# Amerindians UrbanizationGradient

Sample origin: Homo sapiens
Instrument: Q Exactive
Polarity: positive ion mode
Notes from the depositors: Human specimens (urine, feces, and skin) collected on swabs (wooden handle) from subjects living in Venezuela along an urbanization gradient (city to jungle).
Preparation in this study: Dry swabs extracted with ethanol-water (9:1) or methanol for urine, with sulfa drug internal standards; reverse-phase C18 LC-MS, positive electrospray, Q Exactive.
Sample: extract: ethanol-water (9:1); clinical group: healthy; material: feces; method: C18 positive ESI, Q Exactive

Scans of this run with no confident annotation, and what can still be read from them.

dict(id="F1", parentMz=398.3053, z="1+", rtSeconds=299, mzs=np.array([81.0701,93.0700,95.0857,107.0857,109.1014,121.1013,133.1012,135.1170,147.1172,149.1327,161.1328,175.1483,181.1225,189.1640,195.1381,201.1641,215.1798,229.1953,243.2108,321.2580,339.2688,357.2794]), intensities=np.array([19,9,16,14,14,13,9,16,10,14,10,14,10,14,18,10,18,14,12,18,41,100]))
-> Tentative composition C26H40NO2+. (p = 0.65).
Peaks: m/z 357.2794 C24H37O2+ | m/z 339.2688 C24H35O+ | m/z 321.2580 C24H33+ | m/z 243.2108 C18H27+ | m/z 229.1953 C17H25+ | m/z 215.1798 C16H23+ | m/z 201.1641 C15H21+ | m/z 195.1381 C12H19O2+ | m/z 189.1640 C14H21+ | m/z 181.1225 C11H17O2+ | m/z 175.1483 C13H19+ | m/z 161.1328 C12H17+ | m/z 149.1327 C11H17+ | m/z 147.1172 C11H15+ | m/z 135.1170 C10H15+ | m/z 133.1012 C10H13+ | m/z 109.1014 C8H13+ | m/z 107.0857 C8H11+ | m/z 95.0857 C7H11+ | m/z 93.0700 C7H9+ | m/z 81.0701 C6H9+
Ranked candidates for C26H43NO4 [M+H-2H2O]+: CC(=O)NC1CC2CC(O)CCC2(C)C2CCC3(C)C(C(C)CCC(=O)O)CCC3C12, p=10% | CC(=O)NC1CCC2(C)C(C1)CC(O)C1C2CCC2(C)C(C(C)CCC(=O)O)CCC12 (in silico), p=7% | something else, p=83%

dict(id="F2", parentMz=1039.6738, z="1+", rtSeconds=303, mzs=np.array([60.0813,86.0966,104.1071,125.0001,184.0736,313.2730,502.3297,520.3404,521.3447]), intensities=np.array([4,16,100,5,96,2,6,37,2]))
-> Tentative composition C52H101N2O14P2+. Likely class: Glycerophospholipids. (p = 0.84).
Peaks: m/z 184.0736 C5H15NO4P+ | m/z 125.0001 C2H6O4P+ | m/z 104.1071 C5H14NO+ | m/z 86.0966 C5H12N+ | m/z 60.0813 C3H10N+

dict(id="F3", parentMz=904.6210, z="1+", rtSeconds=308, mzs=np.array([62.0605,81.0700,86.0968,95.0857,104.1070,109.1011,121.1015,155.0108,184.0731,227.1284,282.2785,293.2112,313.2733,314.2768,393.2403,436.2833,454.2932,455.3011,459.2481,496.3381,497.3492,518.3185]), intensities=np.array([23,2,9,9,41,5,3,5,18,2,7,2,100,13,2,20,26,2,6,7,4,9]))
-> Small ions: 109.1011 C8H13+, 104.1070 C5H14NO+, 95.0857 C7H11+, 86.0968 C5H12N+, 62.0605 C2H8NO+. Often a marker: 104.1070 (choline); isomers are possible.

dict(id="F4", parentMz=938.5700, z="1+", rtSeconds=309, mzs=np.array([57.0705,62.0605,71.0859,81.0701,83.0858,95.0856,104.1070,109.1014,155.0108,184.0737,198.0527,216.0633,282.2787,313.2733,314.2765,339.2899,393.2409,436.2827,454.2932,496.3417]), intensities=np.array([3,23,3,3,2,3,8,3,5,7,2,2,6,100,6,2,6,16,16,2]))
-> Small ions: 104.1070 C5H14NO+, 62.0605 C2H8NO+.

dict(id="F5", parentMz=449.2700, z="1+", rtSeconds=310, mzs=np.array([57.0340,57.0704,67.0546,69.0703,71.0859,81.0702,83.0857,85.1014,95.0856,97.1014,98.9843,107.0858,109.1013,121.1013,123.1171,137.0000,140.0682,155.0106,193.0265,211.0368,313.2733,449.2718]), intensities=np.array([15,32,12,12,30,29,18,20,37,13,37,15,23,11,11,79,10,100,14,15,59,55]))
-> Small ions: 123.1171 C9H15+, 109.1013 C8H13+, 107.0858 C8H11+, 97.1014 C7H13+, 95.0856 C7H11+, 85.1014 C6H13+, 83.0857 C6H11+, 81.0702 C6H9+, 71.0859 C5H11+, 69.0703 C5H9+, 67.0546 C5H7+, 57.0704 C4H9+, 57.0340 C3H5O+.

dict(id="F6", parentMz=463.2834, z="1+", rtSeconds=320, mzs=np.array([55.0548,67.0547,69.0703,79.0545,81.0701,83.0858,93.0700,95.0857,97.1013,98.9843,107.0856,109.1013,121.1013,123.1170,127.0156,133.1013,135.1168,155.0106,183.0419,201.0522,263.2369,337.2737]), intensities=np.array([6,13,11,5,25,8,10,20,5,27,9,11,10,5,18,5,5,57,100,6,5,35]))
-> [M+H]+ of C23H43O7P; a weak lead is CCCCCC=CCC=CCCCCCCCC(=O)OCC(O)COP(=O)(O)OCC or something close to it. Likely class: Glycerophospholipids. (p = 0.60).
Peaks: m/z 337.2737 C21H37O3+ | m/z 263.2369 C18H31O+ | m/z 201.0522 C5H14O6P+ | m/z 183.0419 C5H12O5P+ | m/z 155.0106 C3H8O5P+ | m/z 135.1168 C10H15+ | m/z 133.1013 C10H13+ | m/z 127.0156 C2H8O4P+ | m/z 123.1170 C9H15+ | m/z 109.1013 C8H13+ | m/z 107.0856 C8H11+ | m/z 98.9843 H4O4P+ | m/z 97.1013 C7H13+ | m/z 95.0857 C7H11+ | m/z 93.0700 C7H9+ | m/z 83.0858 C6H11+ | m/z 81.0701 C6H9+ | m/z 79.0545 C6H7+ | m/z 69.0703 C5H9+ | m/z 67.0547 C5H7+ | m/z 55.0548 C4H7+
Ranked candidates for C23H43O7P [M+H]+: CCCCCC=CCC=CCCCCCCCC(=O)OCC(O)COP(=O)(O)OCC, p=60% | CCCCCC=CCC=CCCCCCCCC(=O)OC(CO)COP(=O)(O)OCC (in silico), p=3% | something else, p=37%

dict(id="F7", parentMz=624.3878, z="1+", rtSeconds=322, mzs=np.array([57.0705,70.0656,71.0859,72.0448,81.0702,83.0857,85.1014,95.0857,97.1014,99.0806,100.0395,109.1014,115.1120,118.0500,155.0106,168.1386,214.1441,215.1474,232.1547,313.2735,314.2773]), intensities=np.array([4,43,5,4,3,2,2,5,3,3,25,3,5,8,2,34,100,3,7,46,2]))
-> Small ions: 118.0500 C4H8NO3+, 100.0395 C4H6NO2+, 71.0859 C5H11+, 70.0656 C4H8N+. Often a marker: 70.0656 (proline immonium); isomers are possible. Ranked ion formulas (unconfirmed): C30H59NO10P+ 0.44; C37H54NO7+ 0.14.

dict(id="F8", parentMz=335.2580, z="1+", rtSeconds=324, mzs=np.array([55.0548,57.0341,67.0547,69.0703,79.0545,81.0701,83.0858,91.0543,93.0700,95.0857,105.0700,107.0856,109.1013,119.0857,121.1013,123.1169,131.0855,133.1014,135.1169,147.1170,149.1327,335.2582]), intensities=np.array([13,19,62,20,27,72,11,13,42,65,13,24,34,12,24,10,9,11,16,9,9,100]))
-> A weak lead: MG 18:3, C21H36O4, [M+H-H2O]+. (p = 0.59).
Peaks: m/z 335.2582 C21H35O3+ (precursor) | m/z 149.1327 C11H17+ | m/z 147.1170 C11H15+ | m/z 135.1169 C10H15+ | m/z 133.1014 C10H13+ | m/z 131.0855 C10H11+ | m/z 123.1169 C9H15+ | m/z 119.0857 C9H11+ | m/z 109.1013 C8H13+ | m/z 107.0856 C8H11+ | m/z 105.0700 C8H9+ | m/z 95.0857 C7H11+ | m/z 93.0700 C7H9+ | m/z 91.0543 C7H7+ | m/z 83.0858 C6H11+ | m/z 81.0701 C6H9+ | m/z 79.0545 C6H7+ | m/z 69.0703 C5H9+ | m/z 67.0547 C5H7+ | m/z 57.0341 C3H5O+ | m/z 55.0548 C4H7+

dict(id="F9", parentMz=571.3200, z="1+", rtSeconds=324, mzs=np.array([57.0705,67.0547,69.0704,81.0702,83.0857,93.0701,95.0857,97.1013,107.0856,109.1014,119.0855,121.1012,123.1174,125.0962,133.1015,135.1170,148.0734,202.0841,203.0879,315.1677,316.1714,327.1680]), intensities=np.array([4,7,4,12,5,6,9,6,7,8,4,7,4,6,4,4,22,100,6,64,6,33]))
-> Small ions: 109.1014 C8H13+, 107.0856 C8H11+, 97.1013 C7H13+, 95.0857 C7H11+, 93.0701 C7H9+, 81.0702 C6H9+, 67.0547 C5H7+.

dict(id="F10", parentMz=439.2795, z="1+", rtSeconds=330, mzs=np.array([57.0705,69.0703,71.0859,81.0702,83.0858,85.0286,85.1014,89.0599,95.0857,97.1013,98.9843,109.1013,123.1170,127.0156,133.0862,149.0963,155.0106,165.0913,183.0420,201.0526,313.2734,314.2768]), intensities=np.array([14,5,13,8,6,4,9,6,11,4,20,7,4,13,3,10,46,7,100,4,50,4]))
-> [M+H]+ of C21H43O7P; a weak lead is CCCCCCCCCCCCCCCC(=O)OCC(O)COP(=O)(O)OCC or something close to it. Likely class: Glycerophospholipids. (p = 0.64).
Peaks: m/z 313.2734 C19H37O3+ | m/z 201.0526 C5H14O6P+ | m/z 183.0420 C5H12O5P+ | m/z 165.0913 C10H13O2+ | m/z 155.0106 C3H8O5P+ | m/z 149.0963 C10H13O+ | m/z 127.0156 C2H8O4P+ | m/z 109.1013 C8H13+ | m/z 98.9843 H4O4P+ | m/z 95.0857 C7H11+ | m/z 89.0599 C4H9O2+ | m/z 85.1014 C6H13+ | m/z 83.0858 C6H11+ | m/z 81.0702 C6H9+ | m/z 71.0859 C5H11+ | m/z 69.0703 C5H9+ | m/z 57.0705 C4H9+
Ranked candidates for C21H43O7P [M+H]+: CCCCCCCCCCCCCCCC(=O)OCC(O)COP(=O)(O)OCC, p=64% | CCCCCCCCCCCCCCCC(=O)OCC(O)COP(=O)(OC)OC, p=7% | something else, p=29%

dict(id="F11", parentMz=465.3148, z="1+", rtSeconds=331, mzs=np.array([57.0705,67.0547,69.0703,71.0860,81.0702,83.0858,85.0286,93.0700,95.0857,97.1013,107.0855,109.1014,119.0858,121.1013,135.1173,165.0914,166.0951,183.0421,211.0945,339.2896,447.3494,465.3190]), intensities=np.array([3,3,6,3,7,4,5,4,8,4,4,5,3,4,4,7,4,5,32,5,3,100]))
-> Small ions: 135.1173 C10H15+, 119.0858 C9H11+, 109.1014 C8H13+, 107.0855 C8H11+, 97.1013 C7H13+, 95.0857 C7H11+, 93.0700 C7H9+, 85.0286 C4H5O2+, 83.0858 C6H11+, 81.0702 C6H9+, 71.0860 C5H11+, 69.0703 C5H9+, 67.0547 C5H7+, 57.0705 C4H9+.

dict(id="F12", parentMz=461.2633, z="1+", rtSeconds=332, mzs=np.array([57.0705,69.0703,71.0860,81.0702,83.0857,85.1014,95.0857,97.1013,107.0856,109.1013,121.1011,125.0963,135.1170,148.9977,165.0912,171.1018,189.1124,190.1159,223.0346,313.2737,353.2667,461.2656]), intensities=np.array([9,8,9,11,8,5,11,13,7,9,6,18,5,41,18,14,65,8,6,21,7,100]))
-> Small ions: 135.1170 C10H15+, 109.1013 C8H13+, 107.0856 C8H11+, 97.1013 C7H13+, 95.0857 C7H11+, 85.1014 C6H13+, 83.0857 C6H11+, 81.0702 C6H9+, 71.0860 C5H11+, 69.0703 C5H9+, 57.0705 C4H9+. Ranked ion formulas (unconfirmed): C25H37N2O6+ 0.47; C21H43NaO7P+ 0.40.

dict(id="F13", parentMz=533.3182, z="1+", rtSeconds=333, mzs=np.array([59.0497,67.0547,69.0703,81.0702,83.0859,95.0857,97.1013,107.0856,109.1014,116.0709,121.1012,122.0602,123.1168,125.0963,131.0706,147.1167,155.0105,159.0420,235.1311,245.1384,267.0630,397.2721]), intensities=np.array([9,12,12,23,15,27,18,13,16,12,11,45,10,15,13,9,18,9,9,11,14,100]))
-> Small ions: 147.1167 C11H15+, 123.1168 C9H15+, 116.0709 C5H10NO2+, 109.1014 C8H13+, 107.0856 C8H11+, 97.1013 C7H13+, 95.0857 C7H11+, 83.0859 C6H11+, 81.0702 C6H9+, 69.0703 C5H9+, 67.0547 C5H7+, 59.0497 C3H7O+.

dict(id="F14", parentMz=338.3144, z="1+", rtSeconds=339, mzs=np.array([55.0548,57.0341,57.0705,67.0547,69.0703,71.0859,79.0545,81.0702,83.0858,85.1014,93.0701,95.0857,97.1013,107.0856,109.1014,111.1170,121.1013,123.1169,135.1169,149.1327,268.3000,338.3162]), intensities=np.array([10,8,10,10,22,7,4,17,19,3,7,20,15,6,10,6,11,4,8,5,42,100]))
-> Small ions: 135.1169 C10H15+, 123.1169 C9H15+, 111.1170 C8H15+, 109.1014 C8H13+, 107.0856 C8H11+, 97.1013 C7H13+, 95.0857 C7H11+, 93.0701 C7H9+, 85.1014 C6H13+, 83.0858 C6H11+, 81.0702 C6H9+, 79.0545 C6H7+, 71.0859 C5H11+, 69.0703 C5H9+, 67.0547 C5H7+, 57.0705 C4H9+, 57.0341 C3H5O+, 55.0548 C4H7+.

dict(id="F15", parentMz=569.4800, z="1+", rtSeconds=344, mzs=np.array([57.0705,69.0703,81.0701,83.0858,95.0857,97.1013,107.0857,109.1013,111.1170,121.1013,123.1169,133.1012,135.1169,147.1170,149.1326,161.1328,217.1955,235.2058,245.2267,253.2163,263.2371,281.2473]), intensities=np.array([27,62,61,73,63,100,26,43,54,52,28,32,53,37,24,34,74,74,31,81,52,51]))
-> Small ions: 161.1328 C12H17+, 149.1326 C11H17+, 147.1170 C11H15+, 135.1169 C10H15+, 133.1012 C10H13+, 123.1169 C9H15+, 111.1170 C8H15+, 109.1013 C8H13+, 107.0857 C8H11+, 97.1013 C7H13+, 95.0857 C7H11+, 83.0858 C6H11+, 81.0701 C6H9+, 69.0703 C5H9+, 57.0705 C4H9+. Ranked ion formulas (unconfirmed): C34H65O6+ 0.42.

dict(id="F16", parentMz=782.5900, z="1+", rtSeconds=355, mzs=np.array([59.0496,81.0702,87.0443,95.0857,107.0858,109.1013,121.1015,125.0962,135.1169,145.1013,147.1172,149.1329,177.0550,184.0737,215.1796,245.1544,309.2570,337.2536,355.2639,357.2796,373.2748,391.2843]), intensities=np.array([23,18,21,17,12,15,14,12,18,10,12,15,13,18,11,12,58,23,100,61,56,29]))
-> C48H80NO7+; most likely C48H76O7 as [M+NH4]+. No structure assigned. (p = 0.72).
Peaks: m/z 391.2843 C24H39O4+ | m/z 373.2748 C24H37O3+ | m/z 357.2796 C24H37O2+ | m/z 355.2639 C24H35O2+ | m/z 337.2536 C24H33O+ | m/z 309.2570 C23H33+ | m/z 245.1544 C16H21O2+ | m/z 215.1796 C16H23+ | m/z 184.0737 C9H12O4+• | m/z 177.0550 C10H9O3+ | m/z 149.1329 C11H17+ | m/z 147.1172 C11H15+ | m/z 145.1013 C11H13+ | m/z 135.1169 C10H15+ | m/z 125.0962 C8H13O+ | m/z 109.1013 C8H13+ | m/z 107.0858 C8H11+ | m/z 95.0857 C7H11+ | m/z 87.0443 C4H7O2+ | m/z 81.0702 C6H9+ | m/z 59.0496 C3H7O+
Ranked candidates for C48H76O7 [M+NH4]+: CC(CCC(=O)OC1CCC2(C)C(CCC3C2CC(O)C2(C)C(C(C)CCC(=O)O)CCC32)C1)C1CCC2C3CCC4CC(O)CCC4(C)C3CC(=O)C12C, p=35% | CC(CCC(=O)OC1CCC2(C)C(C1)CC(O)C1C2CCC2(C)C(C(C)CCC(=O)O)CCC12)C1CCC2C3C(=O)CC4CC(O)CCC4(C)C3CCC12C, p=6% | something else, p=59%

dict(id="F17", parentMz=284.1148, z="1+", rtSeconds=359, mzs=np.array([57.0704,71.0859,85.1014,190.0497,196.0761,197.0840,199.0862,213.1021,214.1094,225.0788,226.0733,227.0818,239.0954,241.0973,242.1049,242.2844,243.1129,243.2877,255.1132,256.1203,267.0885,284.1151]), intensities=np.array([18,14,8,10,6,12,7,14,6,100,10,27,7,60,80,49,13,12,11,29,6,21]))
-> Losses from the precursor: CO to 256.1203, C2H2O to 242.1049. Small ions: 85.1014 C6H13+, 71.0859 C5H11+, 57.0704 C4H9+.

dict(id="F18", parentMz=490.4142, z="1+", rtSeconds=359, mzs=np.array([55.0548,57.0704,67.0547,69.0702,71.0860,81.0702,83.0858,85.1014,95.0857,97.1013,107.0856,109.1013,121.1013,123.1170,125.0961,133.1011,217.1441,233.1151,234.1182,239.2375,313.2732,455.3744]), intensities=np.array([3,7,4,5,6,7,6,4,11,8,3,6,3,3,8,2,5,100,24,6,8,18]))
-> Small ions: 109.1013 C8H13+, 97.1013 C7H13+, 95.0857 C7H11+, 83.0858 C6H11+, 81.0702 C6H9+, 71.0860 C5H11+, 57.0704 C4H9+.

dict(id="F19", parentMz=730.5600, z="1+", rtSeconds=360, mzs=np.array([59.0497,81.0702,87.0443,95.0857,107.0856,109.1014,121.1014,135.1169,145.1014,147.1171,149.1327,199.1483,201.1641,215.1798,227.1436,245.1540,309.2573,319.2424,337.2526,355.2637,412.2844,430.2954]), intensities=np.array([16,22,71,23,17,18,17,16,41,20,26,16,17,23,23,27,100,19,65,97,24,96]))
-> Small ions: 149.1327 C11H17+, 147.1171 C11H15+, 145.1014 C11H13+, 135.1169 C10H15+, 109.1014 C8H13+, 107.0856 C8H11+, 95.0857 C7H11+, 87.0443 C4H7O2+, 81.0702 C6H9+, 59.0497 C3H7O+. Ranked ion formulas (unconfirmed): C44H76NO7+ 0.30.

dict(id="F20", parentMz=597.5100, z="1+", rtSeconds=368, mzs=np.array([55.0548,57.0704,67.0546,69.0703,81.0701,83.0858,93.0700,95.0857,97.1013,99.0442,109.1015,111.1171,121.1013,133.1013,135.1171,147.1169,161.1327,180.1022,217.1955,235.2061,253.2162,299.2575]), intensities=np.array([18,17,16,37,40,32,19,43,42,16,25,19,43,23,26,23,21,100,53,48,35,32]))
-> Small ions: 161.1327 C12H17+, 147.1169 C11H15+, 135.1171 C10H15+, 133.1013 C10H13+, 111.1171 C8H15+, 109.1015 C8H13+, 97.1013 C7H13+, 95.0857 C7H11+, 93.0700 C7H9+, 83.0858 C6H11+, 81.0701 C6H9+, 69.0703 C5H9+, 67.0546 C5H7+, 57.0704 C4H9+, 55.0548 C4H7+.

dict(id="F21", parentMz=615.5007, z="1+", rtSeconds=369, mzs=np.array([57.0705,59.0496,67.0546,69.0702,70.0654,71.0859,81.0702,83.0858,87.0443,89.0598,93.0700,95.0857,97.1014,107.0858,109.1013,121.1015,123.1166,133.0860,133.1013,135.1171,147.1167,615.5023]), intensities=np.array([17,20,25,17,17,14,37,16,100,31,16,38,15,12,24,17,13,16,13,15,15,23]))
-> Small ions: 147.1167 C11H15+, 135.1171 C10H15+, 133.1013 C10H13+, 123.1166 C9H15+, 109.1013 C8H13+, 107.0858 C8H11+, 97.1014 C7H13+, 95.0857 C7H11+, 93.0700 C7H9+, 89.0598 C4H9O2+, 87.0443 C4H7O2+, 83.0858 C6H11+, 81.0702 C6H9+, 71.0859 C5H11+, 70.0654 C4H8N+, 69.0702 C5H9+, 67.0546 C5H7+, 59.0496 C3H7O+, 57.0705 C4H9+. Often a marker: 89.0598 (polyethylene glycol unit), 70.0654 (proline immonium); isomers are possible.

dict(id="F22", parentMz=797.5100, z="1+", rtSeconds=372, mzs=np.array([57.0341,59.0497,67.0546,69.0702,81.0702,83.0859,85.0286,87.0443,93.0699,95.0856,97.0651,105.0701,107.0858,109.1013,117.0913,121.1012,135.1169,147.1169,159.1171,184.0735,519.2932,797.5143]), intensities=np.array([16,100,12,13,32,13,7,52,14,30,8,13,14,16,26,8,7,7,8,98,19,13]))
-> Small ions: 159.1171 C12H15+, 147.1169 C11H15+, 135.1169 C10H15+, 109.1013 C8H13+, 107.0858 C8H11+, 105.0701 C8H9+, 95.0856 C7H11+, 93.0699 C7H9+, 87.0443 C4H7O2+, 85.0286 C4H5O2+, 83.0859 C6H11+, 81.0702 C6H9+, 69.0702 C5H9+, 67.0546 C5H7+, 59.0497 C3H7O+, 57.0341 C3H5O+.
